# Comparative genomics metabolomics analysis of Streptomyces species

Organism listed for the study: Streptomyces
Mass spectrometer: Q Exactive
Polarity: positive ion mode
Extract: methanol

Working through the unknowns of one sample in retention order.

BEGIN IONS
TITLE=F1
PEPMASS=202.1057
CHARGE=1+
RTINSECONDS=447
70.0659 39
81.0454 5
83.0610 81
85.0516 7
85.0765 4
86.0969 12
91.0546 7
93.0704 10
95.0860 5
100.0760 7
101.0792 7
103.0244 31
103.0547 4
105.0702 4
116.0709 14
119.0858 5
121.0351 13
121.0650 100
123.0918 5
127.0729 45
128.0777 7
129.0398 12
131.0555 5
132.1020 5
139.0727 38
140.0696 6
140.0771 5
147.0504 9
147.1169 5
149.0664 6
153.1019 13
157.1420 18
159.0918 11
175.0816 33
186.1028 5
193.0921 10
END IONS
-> Mass differences fit C2H5NO2 to 127.0729. Small ions: 123.0918 C7H11N2+, 86.0969 C5H12N+, 83.0610 C4H7N2+, 81.0454 C4H5N2+. Formula: undetermined. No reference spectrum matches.

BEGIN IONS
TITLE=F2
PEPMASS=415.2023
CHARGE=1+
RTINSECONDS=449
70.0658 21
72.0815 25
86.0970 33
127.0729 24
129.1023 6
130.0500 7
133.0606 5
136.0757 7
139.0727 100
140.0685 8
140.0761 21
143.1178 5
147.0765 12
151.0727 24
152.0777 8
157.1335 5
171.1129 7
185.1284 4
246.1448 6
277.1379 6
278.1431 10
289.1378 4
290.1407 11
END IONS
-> Small ions: 171.1129 C8H15N2O2+, 147.0765 C5H11N2O3+, 143.1178 C7H15N2O+, 136.0757 C8H10NO+, 130.0500 C5H8NO3+, 129.1023 C6H13N2O+, 86.0970 C5H12N+, 72.0815 C4H10N+, 70.0658 C4H8N+. Formula: undetermined. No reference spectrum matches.

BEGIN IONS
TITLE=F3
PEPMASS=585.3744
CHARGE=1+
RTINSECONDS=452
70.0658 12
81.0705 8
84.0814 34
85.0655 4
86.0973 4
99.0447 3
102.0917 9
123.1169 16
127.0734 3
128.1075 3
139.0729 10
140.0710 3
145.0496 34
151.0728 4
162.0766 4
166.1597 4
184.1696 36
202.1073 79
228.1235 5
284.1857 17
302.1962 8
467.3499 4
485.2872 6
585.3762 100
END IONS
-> Likely formula C30H52N2O9 ([M+H]+, ion C30H53N2O9+). Estimated probability 0.76.
Assigned peaks: 70.0658 = C4H8N+ | 81.0705 = C6H9+ | 84.0814 = C5H10N+ | 85.0655 = C5H9O+ | 86.0973 = C5H12N+ | 99.0447 = C5H7O2+ | 102.0917 = C5H12NO+ | 123.1169 = C9H15+ | 128.1075 = C7H14NO+ | 140.0710 = C7H10NO2+ | 145.0496 = C6H9O4+ | 162.0766 = C6H12NO4+ | 166.1597 = C11H20N+ | 184.1696 = C11H22NO+ | 202.1073 = C9H16NO4+ | 228.1235 = C11H18NO4+ | 284.1857 = C15H26NO4+ | 302.1962 = C15H28NO5+ | 467.3499 = C26H47N2O5+ | 485.2872 = C24H41N2O8+ | 585.3762 = precursor
Ranked candidates for C30H52N2O9 [M+H]+: CC1(C)CC(O)CC(C)(C)N1CCOC(=O)CCC(=O)OC1CC(C)(C)N(CCOC(=O)CCC(=O)O)C(C)(C)C1 (in silico) (16%) | other (84%)
